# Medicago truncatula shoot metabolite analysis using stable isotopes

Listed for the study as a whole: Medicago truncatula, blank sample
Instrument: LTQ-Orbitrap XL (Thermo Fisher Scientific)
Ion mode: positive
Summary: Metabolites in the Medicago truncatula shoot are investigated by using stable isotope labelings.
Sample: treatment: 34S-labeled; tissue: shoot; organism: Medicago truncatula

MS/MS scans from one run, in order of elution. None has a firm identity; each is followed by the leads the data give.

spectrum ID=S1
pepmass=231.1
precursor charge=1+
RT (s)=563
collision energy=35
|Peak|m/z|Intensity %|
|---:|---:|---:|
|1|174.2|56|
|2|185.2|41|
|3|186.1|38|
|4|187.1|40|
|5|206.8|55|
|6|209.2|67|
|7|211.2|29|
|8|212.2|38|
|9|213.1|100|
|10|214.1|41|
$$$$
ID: Best ion formula, uncertain: C14H15OS+. This spectrum alone may not be enough to confirm it.

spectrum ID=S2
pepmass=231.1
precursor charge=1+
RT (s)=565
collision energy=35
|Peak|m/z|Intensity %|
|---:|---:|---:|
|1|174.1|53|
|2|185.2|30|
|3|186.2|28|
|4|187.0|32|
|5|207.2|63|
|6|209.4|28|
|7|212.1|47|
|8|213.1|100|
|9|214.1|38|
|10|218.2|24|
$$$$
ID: Best ion formula, uncertain: C14H15OS+. This spectrum alone may not be enough to confirm it.

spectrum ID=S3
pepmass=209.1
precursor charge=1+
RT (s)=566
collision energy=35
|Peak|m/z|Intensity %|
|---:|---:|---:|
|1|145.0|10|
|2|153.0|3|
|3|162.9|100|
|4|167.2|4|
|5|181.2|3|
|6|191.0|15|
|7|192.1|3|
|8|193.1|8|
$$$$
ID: Best ion formula, uncertain: C9H13N4O2+. This spectrum alone may not be enough to confirm it.

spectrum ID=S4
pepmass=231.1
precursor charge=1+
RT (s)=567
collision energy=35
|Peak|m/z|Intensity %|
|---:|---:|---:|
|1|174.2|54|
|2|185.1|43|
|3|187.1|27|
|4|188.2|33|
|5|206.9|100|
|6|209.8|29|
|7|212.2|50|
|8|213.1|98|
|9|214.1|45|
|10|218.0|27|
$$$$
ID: Best ion formula, uncertain: C14H15OS+. This spectrum alone may not be enough to confirm it.

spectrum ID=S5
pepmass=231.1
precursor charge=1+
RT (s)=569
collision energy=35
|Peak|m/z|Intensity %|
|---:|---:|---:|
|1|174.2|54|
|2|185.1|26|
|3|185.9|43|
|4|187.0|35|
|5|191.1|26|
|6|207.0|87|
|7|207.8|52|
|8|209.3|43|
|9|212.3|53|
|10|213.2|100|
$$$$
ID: Best ion formula, uncertain: C14H15OS+. This spectrum alone may not be enough to confirm it.

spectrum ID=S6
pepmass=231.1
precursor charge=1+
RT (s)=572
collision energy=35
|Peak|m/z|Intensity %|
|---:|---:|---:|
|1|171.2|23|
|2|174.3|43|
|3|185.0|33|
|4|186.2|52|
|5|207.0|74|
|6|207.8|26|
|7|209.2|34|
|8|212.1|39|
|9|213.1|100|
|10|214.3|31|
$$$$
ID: Best ion formula, uncertain: C14H15OS+. This spectrum alone may not be enough to confirm it.

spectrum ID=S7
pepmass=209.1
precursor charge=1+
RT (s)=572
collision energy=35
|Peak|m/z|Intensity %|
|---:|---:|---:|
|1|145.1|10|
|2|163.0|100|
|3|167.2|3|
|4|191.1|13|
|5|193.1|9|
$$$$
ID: Best ion formula, uncertain: C9H13N4O2+. This spectrum alone may not be enough to confirm it.

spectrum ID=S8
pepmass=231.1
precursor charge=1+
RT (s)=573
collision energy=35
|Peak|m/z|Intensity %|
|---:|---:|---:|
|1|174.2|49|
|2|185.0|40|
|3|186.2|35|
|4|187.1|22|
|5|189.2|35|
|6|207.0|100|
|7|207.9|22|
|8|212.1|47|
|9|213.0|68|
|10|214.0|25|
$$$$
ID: Best ion formula, uncertain: C14H15OS+. This spectrum alone may not be enough to confirm it.

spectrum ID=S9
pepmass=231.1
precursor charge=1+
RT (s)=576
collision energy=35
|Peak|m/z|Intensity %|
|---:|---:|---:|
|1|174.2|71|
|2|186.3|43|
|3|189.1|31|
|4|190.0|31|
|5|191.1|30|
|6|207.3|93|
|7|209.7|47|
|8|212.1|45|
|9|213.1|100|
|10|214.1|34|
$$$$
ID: Best ion formula, uncertain: C14H15OS+. This spectrum alone may not be enough to confirm it.

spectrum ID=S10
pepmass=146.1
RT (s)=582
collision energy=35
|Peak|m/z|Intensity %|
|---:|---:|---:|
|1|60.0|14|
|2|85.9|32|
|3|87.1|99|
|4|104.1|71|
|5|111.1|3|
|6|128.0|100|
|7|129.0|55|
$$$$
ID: Best ion formula, uncertain: C5H12N3O2+. This spectrum alone may not be enough to confirm it.

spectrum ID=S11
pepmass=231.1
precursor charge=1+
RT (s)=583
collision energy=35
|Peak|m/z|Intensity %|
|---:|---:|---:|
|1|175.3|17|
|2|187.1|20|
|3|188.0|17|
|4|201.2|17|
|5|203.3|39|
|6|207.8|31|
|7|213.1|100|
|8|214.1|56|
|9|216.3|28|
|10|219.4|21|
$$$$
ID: Best ion formula, uncertain: C14H15OS+. This spectrum alone may not be enough to confirm it.

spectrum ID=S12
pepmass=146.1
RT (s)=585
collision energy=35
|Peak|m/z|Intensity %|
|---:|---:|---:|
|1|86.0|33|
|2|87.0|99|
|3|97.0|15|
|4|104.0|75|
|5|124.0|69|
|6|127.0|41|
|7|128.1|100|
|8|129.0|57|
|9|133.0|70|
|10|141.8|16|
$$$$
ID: Best ion formula, uncertain: C5H12N3O2+. This spectrum alone may not be enough to confirm it.

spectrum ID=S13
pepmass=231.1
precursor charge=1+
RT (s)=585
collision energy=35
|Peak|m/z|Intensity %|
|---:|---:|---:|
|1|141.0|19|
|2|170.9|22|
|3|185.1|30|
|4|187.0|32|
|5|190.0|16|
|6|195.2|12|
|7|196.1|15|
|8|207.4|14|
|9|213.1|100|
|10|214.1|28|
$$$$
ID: Best ion formula, uncertain: C14H15OS+. This spectrum alone may not be enough to confirm it.

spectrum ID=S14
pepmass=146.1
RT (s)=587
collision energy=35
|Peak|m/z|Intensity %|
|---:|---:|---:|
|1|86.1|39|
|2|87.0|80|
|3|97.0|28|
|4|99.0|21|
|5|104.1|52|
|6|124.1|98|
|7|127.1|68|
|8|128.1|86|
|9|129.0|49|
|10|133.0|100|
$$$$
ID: Best ion formula, uncertain: C5H12N3O2+. This spectrum alone may not be enough to confirm it.

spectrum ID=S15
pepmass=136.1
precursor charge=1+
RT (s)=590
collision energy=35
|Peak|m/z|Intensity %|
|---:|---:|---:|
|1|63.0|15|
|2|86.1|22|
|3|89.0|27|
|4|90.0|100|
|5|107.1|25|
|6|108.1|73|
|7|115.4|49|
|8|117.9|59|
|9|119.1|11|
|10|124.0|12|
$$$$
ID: Best ion formula, uncertain: C5H6N5+. This spectrum alone may not be enough to confirm it.

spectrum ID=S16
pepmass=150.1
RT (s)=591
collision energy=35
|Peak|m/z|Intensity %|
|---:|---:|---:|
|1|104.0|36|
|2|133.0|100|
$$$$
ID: Best ion formula, uncertain: C5H12NO2S+. This spectrum alone may not be enough to confirm it.

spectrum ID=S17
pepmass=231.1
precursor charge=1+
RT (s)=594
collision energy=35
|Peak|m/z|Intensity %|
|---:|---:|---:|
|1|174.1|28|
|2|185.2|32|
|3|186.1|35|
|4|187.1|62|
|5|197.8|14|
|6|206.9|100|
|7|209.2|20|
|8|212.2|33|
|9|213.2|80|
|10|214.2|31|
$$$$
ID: Best ion formula, uncertain: C14H15OS+. This spectrum alone may not be enough to confirm it.

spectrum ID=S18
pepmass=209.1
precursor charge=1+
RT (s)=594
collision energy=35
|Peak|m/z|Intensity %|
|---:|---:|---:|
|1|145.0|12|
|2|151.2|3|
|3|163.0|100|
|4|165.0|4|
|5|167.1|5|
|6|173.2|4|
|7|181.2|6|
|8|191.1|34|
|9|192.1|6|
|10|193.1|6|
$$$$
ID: Best ion formula, uncertain: C9H13N4O2+. This spectrum alone may not be enough to confirm it.

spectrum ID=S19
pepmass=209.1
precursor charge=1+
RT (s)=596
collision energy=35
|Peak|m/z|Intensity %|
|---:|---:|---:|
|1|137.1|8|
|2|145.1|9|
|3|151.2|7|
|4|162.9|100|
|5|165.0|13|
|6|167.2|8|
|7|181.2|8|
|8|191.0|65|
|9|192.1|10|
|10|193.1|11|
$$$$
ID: Best ion formula, uncertain: C9H13N4O2+. This spectrum alone may not be enough to confirm it.

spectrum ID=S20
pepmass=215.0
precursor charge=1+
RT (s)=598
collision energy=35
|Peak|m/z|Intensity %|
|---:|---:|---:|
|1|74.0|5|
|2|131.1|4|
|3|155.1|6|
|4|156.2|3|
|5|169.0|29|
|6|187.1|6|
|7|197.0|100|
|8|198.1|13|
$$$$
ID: Best ion formula, uncertain: C6H8NaO7+. This spectrum alone may not be enough to confirm it.

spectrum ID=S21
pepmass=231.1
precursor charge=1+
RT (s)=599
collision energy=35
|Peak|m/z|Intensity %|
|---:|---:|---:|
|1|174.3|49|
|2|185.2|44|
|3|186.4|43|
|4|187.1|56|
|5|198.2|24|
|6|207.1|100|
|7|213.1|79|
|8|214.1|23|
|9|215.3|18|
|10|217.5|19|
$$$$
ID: Best ion formula, uncertain: C14H15OS+. This spectrum alone may not be enough to confirm it.

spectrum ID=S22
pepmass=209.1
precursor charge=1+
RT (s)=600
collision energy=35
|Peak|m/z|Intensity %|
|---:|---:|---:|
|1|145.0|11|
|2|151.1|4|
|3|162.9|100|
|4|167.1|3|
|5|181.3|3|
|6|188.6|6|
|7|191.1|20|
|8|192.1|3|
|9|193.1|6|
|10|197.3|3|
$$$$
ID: Best ion formula, uncertain: C9H13N4O2+. This spectrum alone may not be enough to confirm it.

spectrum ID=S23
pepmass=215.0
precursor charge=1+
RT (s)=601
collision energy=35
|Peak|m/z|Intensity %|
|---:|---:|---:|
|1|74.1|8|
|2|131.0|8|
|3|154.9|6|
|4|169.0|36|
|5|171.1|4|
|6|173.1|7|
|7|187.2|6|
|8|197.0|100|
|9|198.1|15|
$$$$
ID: Best ion formula, uncertain: C6H8NaO7+. This spectrum alone may not be enough to confirm it.

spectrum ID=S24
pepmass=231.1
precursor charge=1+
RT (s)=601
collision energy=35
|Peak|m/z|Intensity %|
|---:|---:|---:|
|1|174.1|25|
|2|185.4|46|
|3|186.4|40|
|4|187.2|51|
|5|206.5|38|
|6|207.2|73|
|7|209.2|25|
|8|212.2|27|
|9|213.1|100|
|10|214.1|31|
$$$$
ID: Best ion formula, uncertain: C8H16NaO6+. This spectrum alone may not be enough to confirm it.

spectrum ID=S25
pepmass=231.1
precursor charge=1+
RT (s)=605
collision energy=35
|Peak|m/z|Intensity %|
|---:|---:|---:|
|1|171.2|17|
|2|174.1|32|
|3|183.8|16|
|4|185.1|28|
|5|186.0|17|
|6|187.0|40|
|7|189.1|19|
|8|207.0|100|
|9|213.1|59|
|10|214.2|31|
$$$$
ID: Best ion formula, uncertain: C14H15OS+. This spectrum alone may not be enough to confirm it.

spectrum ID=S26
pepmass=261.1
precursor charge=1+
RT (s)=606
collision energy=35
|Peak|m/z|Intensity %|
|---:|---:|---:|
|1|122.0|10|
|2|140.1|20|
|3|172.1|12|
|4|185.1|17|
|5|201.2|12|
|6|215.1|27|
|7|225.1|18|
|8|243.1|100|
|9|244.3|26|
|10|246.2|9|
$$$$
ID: Best ion formula, uncertain: C9H18NaO7+. This spectrum alone may not be enough to confirm it.

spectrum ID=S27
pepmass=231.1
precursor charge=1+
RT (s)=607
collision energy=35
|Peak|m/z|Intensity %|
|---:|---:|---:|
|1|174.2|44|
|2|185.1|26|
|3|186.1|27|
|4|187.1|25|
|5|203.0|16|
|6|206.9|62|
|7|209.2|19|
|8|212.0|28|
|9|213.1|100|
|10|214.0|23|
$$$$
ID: Best ion formula, uncertain: C14H15OS+. This spectrum alone may not be enough to confirm it.

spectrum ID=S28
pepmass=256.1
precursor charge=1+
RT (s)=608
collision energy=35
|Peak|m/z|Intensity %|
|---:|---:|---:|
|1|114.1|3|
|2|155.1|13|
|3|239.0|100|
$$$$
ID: Best ion formula, uncertain: C9H22NO7+. This spectrum alone may not be enough to confirm it.

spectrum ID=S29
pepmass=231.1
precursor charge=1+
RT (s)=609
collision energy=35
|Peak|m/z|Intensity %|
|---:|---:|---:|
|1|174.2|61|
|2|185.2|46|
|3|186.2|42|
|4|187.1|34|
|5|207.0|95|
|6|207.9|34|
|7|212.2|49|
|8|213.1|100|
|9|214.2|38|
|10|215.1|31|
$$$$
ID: Best ion formula, uncertain: C14H15OS+. This spectrum alone may not be enough to confirm it.

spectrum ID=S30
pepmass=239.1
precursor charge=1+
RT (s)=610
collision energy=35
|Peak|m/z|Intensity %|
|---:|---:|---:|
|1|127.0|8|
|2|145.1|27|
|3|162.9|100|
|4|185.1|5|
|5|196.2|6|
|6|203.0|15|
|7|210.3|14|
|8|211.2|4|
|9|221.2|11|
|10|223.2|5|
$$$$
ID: Best ion formula, uncertain: C9H19O7+. This spectrum alone may not be enough to confirm it.

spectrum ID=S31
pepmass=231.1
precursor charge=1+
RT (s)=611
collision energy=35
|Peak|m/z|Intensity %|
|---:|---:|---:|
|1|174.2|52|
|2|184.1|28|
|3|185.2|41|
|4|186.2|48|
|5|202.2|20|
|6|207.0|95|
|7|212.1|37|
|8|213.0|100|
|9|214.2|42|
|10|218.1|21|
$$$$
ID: Best ion formula, uncertain: C14H15OS+. This spectrum alone may not be enough to confirm it.

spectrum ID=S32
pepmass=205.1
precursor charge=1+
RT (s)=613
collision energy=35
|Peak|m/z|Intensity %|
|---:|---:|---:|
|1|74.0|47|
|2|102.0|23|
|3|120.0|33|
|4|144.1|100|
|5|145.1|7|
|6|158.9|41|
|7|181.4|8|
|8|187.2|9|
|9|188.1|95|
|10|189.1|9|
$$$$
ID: Best ion formula, uncertain: C7H13N2O5+. This spectrum alone may not be enough to confirm it.

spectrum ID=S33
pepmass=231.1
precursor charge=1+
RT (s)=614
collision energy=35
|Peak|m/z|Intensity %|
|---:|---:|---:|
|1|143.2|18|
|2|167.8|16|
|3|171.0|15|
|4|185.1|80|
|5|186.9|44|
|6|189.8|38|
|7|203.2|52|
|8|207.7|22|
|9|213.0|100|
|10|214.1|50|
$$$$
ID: Best ion formula, uncertain: C14H15OS+. This spectrum alone may not be enough to confirm it.

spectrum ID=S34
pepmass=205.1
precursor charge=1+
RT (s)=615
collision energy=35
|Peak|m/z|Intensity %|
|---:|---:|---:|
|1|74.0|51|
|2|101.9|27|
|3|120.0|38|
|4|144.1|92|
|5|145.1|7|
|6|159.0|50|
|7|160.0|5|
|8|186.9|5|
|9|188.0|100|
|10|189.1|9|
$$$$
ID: Best ion formula, uncertain: C7H13N2O5+. This spectrum alone may not be enough to confirm it.
